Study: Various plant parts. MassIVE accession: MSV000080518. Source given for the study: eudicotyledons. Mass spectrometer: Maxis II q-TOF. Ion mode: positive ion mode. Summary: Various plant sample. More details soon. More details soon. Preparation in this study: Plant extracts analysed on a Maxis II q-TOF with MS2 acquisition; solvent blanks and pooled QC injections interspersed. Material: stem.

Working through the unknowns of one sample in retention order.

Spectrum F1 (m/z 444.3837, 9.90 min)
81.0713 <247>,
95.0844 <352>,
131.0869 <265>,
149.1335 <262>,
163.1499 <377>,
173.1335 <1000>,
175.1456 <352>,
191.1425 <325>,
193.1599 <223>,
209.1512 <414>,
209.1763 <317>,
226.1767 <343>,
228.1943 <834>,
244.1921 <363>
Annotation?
Best ion formula, uncertain: C29H50NO2+. A better scan would help confirm this. Estimated probability 0.82.
Peak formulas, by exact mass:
  228.1943 C13H26NO2+
  209.1512 C13H21O2+
  193.1599 C13H21O+
  191.1425 C13H19O+
  173.1335 C13H17+
  131.0869 C10H11+
  95.0844 C7H11+
  81.0713 C6H9+

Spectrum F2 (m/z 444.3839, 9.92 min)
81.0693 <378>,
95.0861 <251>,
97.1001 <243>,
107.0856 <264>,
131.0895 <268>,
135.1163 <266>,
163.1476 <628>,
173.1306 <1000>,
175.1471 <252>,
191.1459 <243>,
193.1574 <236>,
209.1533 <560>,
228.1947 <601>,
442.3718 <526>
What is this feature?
Best ion formula, uncertain: C29H50NO2+. A better scan would help confirm this. Estimated probability 0.79.
Peak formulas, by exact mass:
  228.1947 C13H26NO2+
  209.1533 C13H21O2+
  193.1574 C13H21O+
  175.1471 C13H19+
  173.1306 C13H17+
  163.1476 C12H19+
  135.1163 C10H15+
  107.0856 C8H11+
  97.1001 C7H13+
  95.0861 C7H11+
  81.0693 C6H9+

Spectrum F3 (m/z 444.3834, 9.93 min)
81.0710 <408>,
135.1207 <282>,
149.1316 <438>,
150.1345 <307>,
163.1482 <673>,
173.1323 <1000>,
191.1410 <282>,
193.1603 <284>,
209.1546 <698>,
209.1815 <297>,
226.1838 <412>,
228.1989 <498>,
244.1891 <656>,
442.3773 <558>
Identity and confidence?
Best ion formula, uncertain: C29H50NO2+. Some main peaks are unassigned, so the spectrum may be mixed.

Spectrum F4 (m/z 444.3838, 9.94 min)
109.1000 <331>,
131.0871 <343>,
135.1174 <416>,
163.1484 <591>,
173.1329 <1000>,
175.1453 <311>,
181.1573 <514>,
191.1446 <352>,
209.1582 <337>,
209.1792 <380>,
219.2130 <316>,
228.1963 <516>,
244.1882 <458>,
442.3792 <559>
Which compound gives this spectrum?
Best ion formula, uncertain: C29H50NO2+. A better scan would help confirm this.

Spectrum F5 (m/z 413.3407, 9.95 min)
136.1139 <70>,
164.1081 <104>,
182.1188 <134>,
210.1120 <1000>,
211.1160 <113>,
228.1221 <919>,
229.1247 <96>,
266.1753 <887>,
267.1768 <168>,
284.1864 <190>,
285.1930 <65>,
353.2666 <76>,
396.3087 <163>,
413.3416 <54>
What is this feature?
Ion C23H45N2O4+, likely [M+NH4]+ of C23H41NO4; structure open. Estimated probability 0.81.
Peak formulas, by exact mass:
  396.3087 C23H42NO4+
  353.2666 C21H37O4+
  284.1864 C15H26NO4+
  228.1221 C11H18NO4+
  210.1120 C11H16NO3+
  182.1188 C10H16NO2+
  164.1081 C10H14NO+

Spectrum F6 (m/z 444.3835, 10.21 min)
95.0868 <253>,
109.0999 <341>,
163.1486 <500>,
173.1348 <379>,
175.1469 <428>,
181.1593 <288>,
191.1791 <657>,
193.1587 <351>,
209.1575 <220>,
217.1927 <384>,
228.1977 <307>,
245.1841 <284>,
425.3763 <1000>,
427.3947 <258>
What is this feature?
Best ion formula, uncertain: C29H50NO2+. This ion alone may not settle the call. Estimated probability 0.82.
Peak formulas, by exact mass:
  228.1977 C13H26NO2+
  217.1927 C16H25+
  193.1587 C13H21O+
  191.1791 C14H23+
  181.1593 C12H21O+
  175.1469 C13H19+
  163.1486 C12H19+
  109.0999 C8H13+
  95.0868 C7H11+

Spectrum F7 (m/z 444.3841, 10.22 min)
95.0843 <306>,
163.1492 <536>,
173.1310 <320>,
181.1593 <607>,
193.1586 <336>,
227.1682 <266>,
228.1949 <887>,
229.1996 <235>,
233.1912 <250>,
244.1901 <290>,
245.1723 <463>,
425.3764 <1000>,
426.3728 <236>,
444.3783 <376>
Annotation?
Best ion formula, uncertain: C29H50NO2+. This ion alone may not settle the call. Estimated probability 0.80.
Peak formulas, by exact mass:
  444.3783 precursor
  426.3728 C29H48NO+
  233.1912 C16H25O+
  228.1949 C13H26NO2+
  193.1586 C13H21O+
  181.1593 C12H21O+
  173.1310 C13H17+
  163.1492 C12H19+
  95.0843 C7H11+

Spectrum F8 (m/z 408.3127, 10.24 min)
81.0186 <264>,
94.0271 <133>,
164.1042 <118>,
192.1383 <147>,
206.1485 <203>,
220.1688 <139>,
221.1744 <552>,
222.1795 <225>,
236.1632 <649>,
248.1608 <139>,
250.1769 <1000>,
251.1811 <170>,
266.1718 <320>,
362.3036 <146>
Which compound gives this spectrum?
Losses from the precursor: CH2O2 to 362.3036. Formula candidates: C24H42NO4+ (80% of fragment height). Top candidate: [M+H]+ of C24H41NO4. Assuming C24H42NO4+: fragment formulas: 362.3036 C23H40NO2+, 266.1718 C15H24NO3+, 250.1769 C15H24NO2+, 236.1632 C14H22NO2+, 221.1744 C11H25O4+, 220.1688 C14H22NO+, 192.1383 C12H18NO+, 94.0271 C5H4NO+, 81.0186 CH5O4+.
